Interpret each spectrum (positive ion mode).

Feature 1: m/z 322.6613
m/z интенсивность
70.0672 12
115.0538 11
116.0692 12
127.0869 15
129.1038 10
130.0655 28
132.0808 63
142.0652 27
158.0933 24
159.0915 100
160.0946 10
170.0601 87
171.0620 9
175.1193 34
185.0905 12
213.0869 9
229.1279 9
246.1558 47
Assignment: No annotation. Retention 2.9 min.

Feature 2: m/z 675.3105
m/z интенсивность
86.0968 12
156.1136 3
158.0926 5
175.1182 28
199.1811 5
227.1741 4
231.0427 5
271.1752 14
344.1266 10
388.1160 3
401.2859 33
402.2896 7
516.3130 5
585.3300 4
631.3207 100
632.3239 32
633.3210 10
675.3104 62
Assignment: Precursor loses CO2 to 631.3207. By mass alone: 86.0968 C5H12N+. Retention 3.8 min.

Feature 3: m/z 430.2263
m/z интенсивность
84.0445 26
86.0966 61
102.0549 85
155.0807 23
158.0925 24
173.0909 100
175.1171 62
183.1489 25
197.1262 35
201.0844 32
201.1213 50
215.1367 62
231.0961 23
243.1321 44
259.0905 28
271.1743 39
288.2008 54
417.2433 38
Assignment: By mass alone: 102.0549 C4H8NO2+, 86.0966 C5H12N+, 84.0445 C4H6NO+. Retention 3.3 min.

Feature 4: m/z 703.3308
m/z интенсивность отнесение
86.0964 5 C5H12N+
159.0909 6
197.1261 5 C5H17N4O4+
217.1378 5 C10H21N2OS+
227.1036 9 C10H15N2O4+
229.1217 7 C11H13N6+
247.0720 9
342.2369 6 C12H32N5O6+
344.1459 100
345.1464 17
362.0973 5
399.1826 16
447.1906 14
457.2236 7
475.1831 30 C14H31N6O10S+
476.1878 7
588.2628 9 C26H42N3O10S+
703.3261 6
Assignment: Ion C30H51N6O11S+, likely [M+H]+ of C30H50N6O11S; structure open. Confidence 0.78. Retention 4.0 min.

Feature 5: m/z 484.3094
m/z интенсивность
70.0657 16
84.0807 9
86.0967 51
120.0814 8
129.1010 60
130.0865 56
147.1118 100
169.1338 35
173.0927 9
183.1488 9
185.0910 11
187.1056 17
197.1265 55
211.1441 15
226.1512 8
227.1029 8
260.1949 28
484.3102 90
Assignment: By mass alone: 173.0927 C7H13N2O3+, 120.0814 C8H10N+, 86.0967 C5H12N+, 84.0807 C5H10N+, 70.0657 C4H8N+. Retention 3.5 min.

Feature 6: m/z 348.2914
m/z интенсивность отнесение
330.2821 37 C22H36NO+ (H2O lost)
331.2924 6
332.2945 6
348.2921 100 C22H38NO2+ (precursor)
Assignment: Tentative composition C22H38NO2+. Confidence 0.89. Retention 6.0 min.

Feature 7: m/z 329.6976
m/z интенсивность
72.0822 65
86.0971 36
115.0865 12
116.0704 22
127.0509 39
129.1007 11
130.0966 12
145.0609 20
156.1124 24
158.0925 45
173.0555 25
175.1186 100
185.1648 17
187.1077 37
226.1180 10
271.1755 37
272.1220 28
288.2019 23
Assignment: By mass alone: 127.0509 C5H7N2O2+, 86.0971 C5H12N+. Retention 2.9 min.

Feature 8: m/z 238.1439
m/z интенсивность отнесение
91.0555 6 C7H7+
109.0655 7 C7H9O+
119.0885 4
136.1131 23 C9H14N+
148.0750 20
149.0786 4
178.1232 100 C11H16NO+ (C2H4O2 lost)
179.1250 7
238.1451 6 C13H20NO3+ (precursor)
Assignment: Ion C13H20NO3+, likely [M+H]+ of C13H19NO3; structure open. Confidence 0.85. Retention 5.4 min.

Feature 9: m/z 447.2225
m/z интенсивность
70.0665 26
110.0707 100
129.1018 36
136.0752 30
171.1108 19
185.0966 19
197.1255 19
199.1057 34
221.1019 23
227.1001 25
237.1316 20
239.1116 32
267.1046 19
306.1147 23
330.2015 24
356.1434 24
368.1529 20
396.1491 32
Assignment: No confident match or formula. Retention 3.2 min.

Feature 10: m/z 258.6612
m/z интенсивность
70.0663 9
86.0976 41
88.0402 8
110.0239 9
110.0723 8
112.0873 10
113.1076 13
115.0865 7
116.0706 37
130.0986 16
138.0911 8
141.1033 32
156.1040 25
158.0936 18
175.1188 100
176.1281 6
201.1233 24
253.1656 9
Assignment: Not annotated. Retention 2.8 min.

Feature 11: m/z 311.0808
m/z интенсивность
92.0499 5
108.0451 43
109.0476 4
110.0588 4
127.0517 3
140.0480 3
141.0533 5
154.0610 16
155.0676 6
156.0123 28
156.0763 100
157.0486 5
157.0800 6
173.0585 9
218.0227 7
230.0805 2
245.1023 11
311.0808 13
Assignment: Tentative composition C12H15N4O4S+. This ion alone may not settle the call. Retention 4.4 min.

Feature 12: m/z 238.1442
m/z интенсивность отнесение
108.0819 3
109.0652 9 C7H9O+
119.0859 5 C9H11+
121.0888 6
136.1122 31 C9H14N+
137.0979 4
148.0763 24 C9H10NO+ (C4H10O2 lost)
149.0821 4
150.1287 5 C10H16N+ (C3H4O3 lost)
162.0920 3
178.1231 100 C11H16NO+ (C2H4O2 lost)
179.1269 9
238.1452 9 C13H20NO3+ (precursor)
Assignment: Ion C13H20NO3+, likely [M+H]+ of C13H19NO3; structure open. Confidence 0.85. Retention 5.5 min.

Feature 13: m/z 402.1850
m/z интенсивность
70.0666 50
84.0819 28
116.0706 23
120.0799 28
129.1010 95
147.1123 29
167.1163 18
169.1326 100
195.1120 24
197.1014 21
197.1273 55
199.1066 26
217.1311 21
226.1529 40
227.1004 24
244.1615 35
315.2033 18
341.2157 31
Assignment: Precursor loses C6H8O6 to 226.1529, C8H13NO5 to 199.1066. By mass alone: 116.0706 C5H10NO2+. Retention 3.4 min.

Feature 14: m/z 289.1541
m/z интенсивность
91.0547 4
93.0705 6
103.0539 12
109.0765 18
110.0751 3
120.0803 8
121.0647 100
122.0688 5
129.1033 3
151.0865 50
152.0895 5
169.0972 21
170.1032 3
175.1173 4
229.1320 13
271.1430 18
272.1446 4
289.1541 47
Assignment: By mass alone: 109.0765 C6H9N2+, 93.0705 C7H9+. Retention 2.9 min.

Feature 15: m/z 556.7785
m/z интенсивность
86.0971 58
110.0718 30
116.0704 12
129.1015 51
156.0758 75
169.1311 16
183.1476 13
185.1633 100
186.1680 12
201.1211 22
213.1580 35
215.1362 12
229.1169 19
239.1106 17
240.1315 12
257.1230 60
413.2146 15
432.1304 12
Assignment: By mass alone: 110.0718 C5H8N3+, 86.0971 C5H12N+. Retention 3.4 min.

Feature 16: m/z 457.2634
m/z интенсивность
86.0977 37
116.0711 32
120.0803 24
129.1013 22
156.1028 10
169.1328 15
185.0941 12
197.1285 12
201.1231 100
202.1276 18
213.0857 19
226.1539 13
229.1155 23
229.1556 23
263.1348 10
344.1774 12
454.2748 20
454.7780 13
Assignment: By mass alone: 156.1028 C8H14NO2+, 116.0711 C5H10NO2+. Retention 3.8 min.

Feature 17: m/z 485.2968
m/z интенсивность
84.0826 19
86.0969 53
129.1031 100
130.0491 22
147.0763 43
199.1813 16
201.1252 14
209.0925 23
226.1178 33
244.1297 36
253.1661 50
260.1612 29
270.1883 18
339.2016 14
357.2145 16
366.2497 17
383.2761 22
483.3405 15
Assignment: By mass alone: 86.0969 C5H12N+. Retention 4.5 min.

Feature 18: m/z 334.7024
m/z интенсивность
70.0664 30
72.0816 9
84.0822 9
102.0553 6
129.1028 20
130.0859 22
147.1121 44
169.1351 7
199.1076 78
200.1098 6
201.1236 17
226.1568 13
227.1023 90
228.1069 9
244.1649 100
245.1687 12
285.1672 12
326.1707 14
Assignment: By mass alone: 102.0553 C4H8NO2+, 72.0816 C4H10N+. Retention 2.9 min.

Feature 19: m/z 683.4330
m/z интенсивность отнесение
169.1337 24 C9H17N2O+
183.1490 17
197.1288 51 C10H17N2O2+
198.1321 7
199.1817 8 C11H23N2O+
211.1445 53 C11H19N2O2+
212.1469 7
227.1754 13
261.1455 12 C11H21N2O5+
310.2128 100
311.2155 21
374.2292 7
395.3006 19 C16H39N6O5+
423.2964 50
424.2997 12
536.3798 8
570.3487 15
683.4326 49 C33H59N6O9+ (precursor)
Assignment: Ion C33H59N6O9+, likely [M+H]+ of C33H58N6O9; structure open. Confidence 0.80. Retention 4.2 min.

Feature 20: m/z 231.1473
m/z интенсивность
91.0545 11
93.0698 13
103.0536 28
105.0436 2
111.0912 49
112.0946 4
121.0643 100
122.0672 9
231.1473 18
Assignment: By mass alone: 93.0698 C7H9+, 91.0545 C7H7+. Retention 3.2 min.

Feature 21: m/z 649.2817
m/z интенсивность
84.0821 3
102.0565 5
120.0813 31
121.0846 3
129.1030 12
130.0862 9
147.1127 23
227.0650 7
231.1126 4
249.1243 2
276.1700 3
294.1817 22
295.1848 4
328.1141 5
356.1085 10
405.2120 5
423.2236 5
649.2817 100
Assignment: By mass alone: 120.0813 C8H10N+. Retention 2.8 min.

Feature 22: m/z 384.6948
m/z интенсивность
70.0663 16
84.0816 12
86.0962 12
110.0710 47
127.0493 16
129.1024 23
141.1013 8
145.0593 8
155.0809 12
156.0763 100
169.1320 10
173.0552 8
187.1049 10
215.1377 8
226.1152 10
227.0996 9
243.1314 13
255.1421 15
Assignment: By mass alone: 84.0816 C5H10N+. Retention 3.2 min.

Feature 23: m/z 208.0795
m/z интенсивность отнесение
136.0202 6
152.0171 9 C7H6NOS+ (C4H8 lost)
165.0242 86 C8H7NOS+•
166.0244 11
167.0207 5
176.0502 5
178.0318 49
192.0484 20 C10H10NOS+ (CH4 lost)
193.0568 28 C10H11NOS+•
208.0791 100 C11H14NOS+ (precursor)
Assignment: Tentative composition C11H14NOS+. The call may need more than this one scan. Confidence 0.82. Retention 5.6 min.

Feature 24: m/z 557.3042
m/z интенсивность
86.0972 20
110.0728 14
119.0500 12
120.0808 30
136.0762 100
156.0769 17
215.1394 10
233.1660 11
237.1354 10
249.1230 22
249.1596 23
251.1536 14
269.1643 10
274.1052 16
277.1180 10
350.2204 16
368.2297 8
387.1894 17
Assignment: By mass alone: 136.0762 C8H10NO+, 120.0808 C8H10N+, 86.0972 C5H12N+. Retention 5.1 min.

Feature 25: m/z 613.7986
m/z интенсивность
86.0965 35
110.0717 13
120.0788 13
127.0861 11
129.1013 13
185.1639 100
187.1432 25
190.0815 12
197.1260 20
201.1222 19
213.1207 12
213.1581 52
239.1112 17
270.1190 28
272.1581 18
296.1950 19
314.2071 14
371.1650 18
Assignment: By mass alone: 110.0717 C5H8N3+, 86.0965 C5H12N+. Retention 3.4 min.

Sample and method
Source given for the study: food metagenome
Acquired on: maXis
Run details: extract: ethanol; material: beef; method: C18 reversed-phase UHPLC, maXis Impact, positive mode
Title: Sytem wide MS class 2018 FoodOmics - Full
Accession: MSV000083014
